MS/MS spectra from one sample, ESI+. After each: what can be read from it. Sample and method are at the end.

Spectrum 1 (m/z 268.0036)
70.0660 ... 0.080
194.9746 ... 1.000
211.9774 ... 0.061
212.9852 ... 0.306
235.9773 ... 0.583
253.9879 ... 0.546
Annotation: Reads as inorganic or metal-containing ion. Confidence 0.80. RT 370 s.

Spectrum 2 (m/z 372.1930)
70.0660 ... 0.583 "C4H8N+"
73.0477 ... 0.128
84.0815 ... 0.242 "C5H10N+"
86.0971 ... 0.068 "C5H12N+"
91.0581 ... 0.104
110.0719 ... 0.139 "C5H8N3+"
120.0813 ... 0.064 "C8H10N+"
128.0711 ... 0.482 "C6H10NO2+"
129.1028 ... 0.157 "C6H13N2O+"
132.0812 ... 1.000 "C9H10N+"
201.1392 ... 0.978 "C13H17N2+ (loss of C7H9NO4)"
229.1341 ... 0.437 "C14H17N2O+ (loss of C6H9NO3)"
257.1290 ... 0.432 "C15H17N2O2+ (loss of C5H9NO2)"
275.1395 ... 0.223 "C15H19N2O3+ (loss of C5H7NO)"
286.0109 ... 0.133
306.1204 ... 0.074
356.0713 ... 0.086
372.1908 ... 0.090 "precursor"
Annotation: C20H26N3O4+; most likely C20H25N3O4 as [M+H]+. No structure assigned. Class: Carboxylic acids and derivatives. Confidence 0.85. RT 357 s.
Ranked candidates for C20H25N3O4 [M+H]+: O=C(O)C1CCCN1C(=O)C(Cc1ccccc1)N1CN2CCCC2C1=O (in silico) 0.10 | other 0.90

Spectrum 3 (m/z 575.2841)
70.0660 ... 1.000 "C4H8N+"
98.0608 ... 0.051 "C5H8NO+"
115.0872 ... 0.060 "C5H11N2O+"
120.0814 ... 0.329 "C8H10N+"
126.0555 ... 0.071 "C6H8NO2+"
216.0987 ... 0.047 "C8H14N3O4+"
217.0824 ... 0.047 "C8H13N2O5+"
217.1342 ... 0.546 "C13H17N2O+"
226.1192 ... 0.196 "C10H16N3O3+"
245.1291 ... 0.416 "C14H17N2O2+"
313.1518 ... 0.040 "C13H21N4O5+"
314.1352 ... 0.046 "C13H20N3O6+"
331.1619 ... 0.407 "C13H23N4O6+"
428.2150 ... 0.488 "C18H30N5O7+ (loss of C9H9NO)"
447.2594 ... 0.066
470.2416 ... 0.065 "C24H32N5O5+ (loss of C3H7NO3)"
530.2961 ... 0.054
575.2833 ... 0.316 "precursor"
Annotation: [M+H]+ of C27H38N6O8; probably NC(=O)CCC(NC(=O)C1CCCN1C(=O)C1CCCN1C(=O)C(N)Cc1ccccc1)C(=O)NC(CO)C(=O)O or a near isomer. Class: Polypeptides. Confidence 0.72. RT 370 s.
Ranked candidates for C27H38N6O8 [M+H]+: NC(=O)CCC(NC(=O)C1CCCN1C(=O)C1CCCN1C(=O)C(N)Cc1ccccc1)C(=O)NC(CO)C(=O)O 0.72 | other 0.28

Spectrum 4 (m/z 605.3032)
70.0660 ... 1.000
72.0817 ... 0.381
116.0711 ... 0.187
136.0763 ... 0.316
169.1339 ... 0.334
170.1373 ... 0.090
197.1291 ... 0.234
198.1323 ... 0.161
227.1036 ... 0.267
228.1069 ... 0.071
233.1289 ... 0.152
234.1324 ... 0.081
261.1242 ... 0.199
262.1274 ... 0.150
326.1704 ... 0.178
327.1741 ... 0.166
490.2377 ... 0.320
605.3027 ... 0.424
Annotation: Ion formula probably C29H42N5O9+. What was isolated is the M+1 isotope of that ion. Confidence 0.69. RT 357 s.

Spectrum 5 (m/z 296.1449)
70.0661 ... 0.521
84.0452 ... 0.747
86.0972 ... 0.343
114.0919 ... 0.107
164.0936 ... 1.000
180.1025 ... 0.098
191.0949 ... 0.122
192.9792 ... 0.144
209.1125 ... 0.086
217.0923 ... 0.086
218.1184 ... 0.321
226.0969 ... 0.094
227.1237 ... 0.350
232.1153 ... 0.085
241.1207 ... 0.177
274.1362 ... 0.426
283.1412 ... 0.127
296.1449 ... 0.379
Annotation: By mass alone: 114.0919 C6H12NO+, 86.0972 C5H12N+, 84.0452 C4H6NO+. Possible markers: 86.0972 (leucine or isoleucine immonium), 84.0452 (glutamate or glutamine fragment). RT 374 s.

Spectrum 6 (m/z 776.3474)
70.0660 ... 0.423 "C4H8N+"
88.0399 ... 0.049 "C3H6NO2+"
136.0760 ... 0.388 "C8H10NO+"
159.0767 ... 0.046 "C6H11N2O3+"
197.1283 ... 0.137 "C10H17N2O2+"
203.1031 ... 1.000 "C8H15N2O4+"
225.1241 ... 0.200 "C11H17N2O3+"
231.8129 ... 0.044
272.0667 ... 0.042 "C13H10N3O4+"
283.8990 ... 0.043
301.1475 ... 0.039
340.1513 ... 0.285 "C15H22N3O6+"
343.7527 ... 0.044
360.7598 ... 0.039
411.1880 ... 0.607
499.2822 ... 0.048
499.5527 ... 0.042
774.5047 ... 0.054
Annotation: C35H50N7O13+; most likely C35H49N7O13 as [M+H]+. No structure assigned. Class: Polypeptides. A better scan would help confirm this. Confidence 0.85. RT 365 s.
Ranked candidates for C35H49N7O13 [M+H]+: CC(C)CC(NC(=O)C1CCC(=O)N1)C(=O)NC(CC(=O)O)C(=O)NC(C)C(=O)NC(Cc1ccc(O)cc1)C(=O)N1CCCC1C(=O)NC(CO)C(=O)O (in silico) 0.11 | CCC(C)C(NC(=O)C1CCC(=O)N1)C(=O)NC(CC(=O)O)C(=O)NC(C)C(=O)NC(Cc1ccc(O)cc1)C(=O)N1CCCC1C(=O)NC(CO)C(=O)O (in silico) 0.04 | other 0.85

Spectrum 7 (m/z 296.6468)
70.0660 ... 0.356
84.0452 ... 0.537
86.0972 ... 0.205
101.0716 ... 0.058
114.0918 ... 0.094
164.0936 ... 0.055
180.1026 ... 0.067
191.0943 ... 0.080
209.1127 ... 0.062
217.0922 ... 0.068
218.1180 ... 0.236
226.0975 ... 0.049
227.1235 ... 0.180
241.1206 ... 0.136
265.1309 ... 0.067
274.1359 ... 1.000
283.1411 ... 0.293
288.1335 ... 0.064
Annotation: By mass alone: 86.0972 C5H12N+, 84.0452 C4H6NO+. Possible markers: 86.0972 (leucine or isoleucine immonium), 84.0452 (glutamate or glutamine fragment). RT 377 s.

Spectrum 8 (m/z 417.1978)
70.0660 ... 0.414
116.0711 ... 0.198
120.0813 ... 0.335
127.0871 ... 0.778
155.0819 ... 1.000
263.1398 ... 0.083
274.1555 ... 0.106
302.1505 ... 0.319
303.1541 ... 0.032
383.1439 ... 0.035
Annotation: Tentatively NC(=O)CC(N)C(=O)N1CCCC1C(=O)NC(Cc1c[nH]c2ccccc12)C(=O)O or a related isomer (C20H25N5O5, [M+H]+). Class: Carboxylic acids and derivatives. What was isolated is the M+1 isotope of that ion. Confidence 0.60. RT 360 s.

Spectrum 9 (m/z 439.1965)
70.0660 ... 1.000 "C4H8N+"
86.0972 ... 0.372 "C5H12N+"
98.0608 ... 0.062 "C5H8NO+"
116.0712 ... 0.151 "C5H10NO2+"
126.0555 ... 0.042 "C6H8NO2+"
183.1498 ... 0.570 "C10H19N2O+"
211.1447 ... 0.600 "C11H19N2O2+"
229.1553 ... 0.582 "C11H21N2O3+"
324.2288 ... 0.136
326.2081 ... 0.147
342.1433 ... 0.068 "C16H21N3NaO4+ (loss of C5H7NO)"
439.1963 ... 0.125 "precursor"
Annotation: C21H28N4NaO5+; most likely C21H28N4O5 as [M+Na]+. No structure assigned. Class: Polypeptides. Another ion of the same compound would help confirm this. Confidence 0.89. RT 401 s.

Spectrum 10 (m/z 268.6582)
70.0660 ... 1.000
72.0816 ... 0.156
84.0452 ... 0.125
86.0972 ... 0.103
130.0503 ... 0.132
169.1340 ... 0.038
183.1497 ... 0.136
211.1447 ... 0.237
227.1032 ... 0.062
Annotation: Unassigned. RT 376 s.

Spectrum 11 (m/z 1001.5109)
70.0660 ... 0.508 "C4H8N+"
120.0813 ... 0.106 "C8H10N+"
155.0818 ... 0.438 "C7H11N2O2+"
183.1497 ... 0.350 "C10H19N2O+"
230.1141 ... 0.167 "C9H16N3O4+"
240.1706 ... 0.081
252.1347 ... 0.135 "C12H18N3O3+"
323.0701 ... 0.082
337.2242 ... 0.157
365.2190 ... 0.293
390.1812 ... 0.078
434.2755 ... 0.083
580.8000 ... 0.079
594.3265 ... 0.289
608.3337 ... 0.080
874.6165 ... 0.083
926.3372 ... 0.077
1001.5136 ... 1.000 "precursor"
Annotation: Tentatively CCC(C)C(NC(=O)C1CCCN1C(=O)CNC(=O)C1CCCN1C(=O)C(Cc1ccccc1)NC(=O)C1CCCN1C(=O)C(N)Cc1ccc(O)cc1)C(=O)N1CCCC1C(=O)NC(CC(N)=O)C(=O)O or a related isomer (C50H68N10O12, [M+H]+). Confidence 0.52. RT 398 s.

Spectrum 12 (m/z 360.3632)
70.0660 ... 1.000 "C4H8N+"
98.0607 ... 0.033
116.0712 ... 0.114
120.0813 ... 0.074 "C8H10N+"
126.0555 ... 0.033
217.1341 ... 0.312
229.1552 ... 0.066
245.1290 ... 0.174
263.1397 ... 0.365
Annotation: Ion formula probably C25H46N+. Confidence 0.54. RT 366 s.

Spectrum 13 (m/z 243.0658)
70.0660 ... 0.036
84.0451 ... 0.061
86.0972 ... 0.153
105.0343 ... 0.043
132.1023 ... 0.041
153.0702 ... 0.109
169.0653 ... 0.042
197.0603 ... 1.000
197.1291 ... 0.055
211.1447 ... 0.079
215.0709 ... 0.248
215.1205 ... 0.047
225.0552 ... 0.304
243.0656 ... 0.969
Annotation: Neutral losses: H2O to 225.0552, CO to 215.0709, CH2O2 to 197.0603. By mass alone: 86.0972 C5H12N+, 84.0451 C4H6NO+. Possible markers: 86.0972 (leucine or isoleucine immonium). RT 357 s.

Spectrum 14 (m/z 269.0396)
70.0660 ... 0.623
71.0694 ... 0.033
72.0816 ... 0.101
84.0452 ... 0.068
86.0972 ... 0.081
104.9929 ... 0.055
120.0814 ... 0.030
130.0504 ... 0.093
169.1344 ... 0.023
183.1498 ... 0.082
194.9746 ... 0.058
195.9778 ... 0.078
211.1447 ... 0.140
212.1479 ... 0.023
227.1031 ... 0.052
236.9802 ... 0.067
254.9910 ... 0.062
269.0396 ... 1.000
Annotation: By mass alone: 130.0504 C5H8NO3+, 84.0452 C4H6NO+. RT 379 s.

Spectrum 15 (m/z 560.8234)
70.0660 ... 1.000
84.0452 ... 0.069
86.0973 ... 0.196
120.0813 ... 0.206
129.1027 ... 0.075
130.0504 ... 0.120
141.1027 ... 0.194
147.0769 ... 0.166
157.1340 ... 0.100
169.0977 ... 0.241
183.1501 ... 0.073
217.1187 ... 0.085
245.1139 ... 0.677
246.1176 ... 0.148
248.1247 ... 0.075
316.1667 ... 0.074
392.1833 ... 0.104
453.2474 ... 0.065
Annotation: By mass alone: 169.0977 C8H13N2O2+, 157.1340 C8H17N2O+, 147.0769 C5H11N2O3+, 141.1027 C7H13N2O+, 130.0504 C5H8NO3+, 129.1027 C6H13N2O+, 120.0813 C8H10N+, 86.0973 C5H12N+. Possible markers: 120.0813 (phenylalanine immonium), 86.0973 (leucine or isoleucine immonium). RT 390 s.

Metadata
Organism or sample type: Pseudomonas fluorescens
Mass spectrometer: Q Exactive
Preparation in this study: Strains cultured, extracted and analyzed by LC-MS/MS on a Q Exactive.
Strain: Pf3
Dataset: Tiny Earth JGI strains Batch 1
Accession: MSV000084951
